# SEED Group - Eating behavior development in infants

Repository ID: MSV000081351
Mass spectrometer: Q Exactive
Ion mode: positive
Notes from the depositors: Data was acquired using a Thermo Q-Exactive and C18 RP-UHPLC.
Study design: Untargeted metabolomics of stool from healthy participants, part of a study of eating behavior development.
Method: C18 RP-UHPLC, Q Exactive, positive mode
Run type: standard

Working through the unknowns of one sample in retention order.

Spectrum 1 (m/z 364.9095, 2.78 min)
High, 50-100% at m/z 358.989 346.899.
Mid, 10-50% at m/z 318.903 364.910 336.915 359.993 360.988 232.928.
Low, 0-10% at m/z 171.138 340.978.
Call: Likely inorganic or metal-containing ion.

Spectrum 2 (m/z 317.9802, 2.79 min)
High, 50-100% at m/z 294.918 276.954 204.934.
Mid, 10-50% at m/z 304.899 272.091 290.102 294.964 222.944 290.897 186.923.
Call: Likely inorganic or metal-containing ion.

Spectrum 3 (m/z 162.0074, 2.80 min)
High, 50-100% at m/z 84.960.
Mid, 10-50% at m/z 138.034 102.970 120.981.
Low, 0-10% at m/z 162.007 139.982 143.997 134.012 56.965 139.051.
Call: Likely metal adduct ion.

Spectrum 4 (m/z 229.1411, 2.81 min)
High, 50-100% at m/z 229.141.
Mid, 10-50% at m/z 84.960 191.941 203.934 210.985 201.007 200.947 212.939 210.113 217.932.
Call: Unassigned.

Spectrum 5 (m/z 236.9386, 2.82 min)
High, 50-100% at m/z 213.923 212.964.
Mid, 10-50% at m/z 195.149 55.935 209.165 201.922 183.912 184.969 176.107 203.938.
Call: Likely inorganic or metal-containing ion.

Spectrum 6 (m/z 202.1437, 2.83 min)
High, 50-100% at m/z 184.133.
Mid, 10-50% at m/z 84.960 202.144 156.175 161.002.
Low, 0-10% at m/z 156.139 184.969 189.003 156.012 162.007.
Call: Tentative composition C10H20NO3+.
Peak formulas, by exact mass: 202.144 = precursor | 184.133 = C10H18NO2+ | 156.139 = C9H18NO+

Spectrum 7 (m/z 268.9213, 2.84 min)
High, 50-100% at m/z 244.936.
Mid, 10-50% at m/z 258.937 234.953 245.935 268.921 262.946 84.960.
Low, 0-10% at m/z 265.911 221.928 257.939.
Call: Likely inorganic or metal-containing ion.

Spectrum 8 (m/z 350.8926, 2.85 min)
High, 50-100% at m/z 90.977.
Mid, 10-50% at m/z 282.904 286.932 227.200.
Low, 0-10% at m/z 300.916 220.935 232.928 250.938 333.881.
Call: Likely inorganic or metal-containing ion.
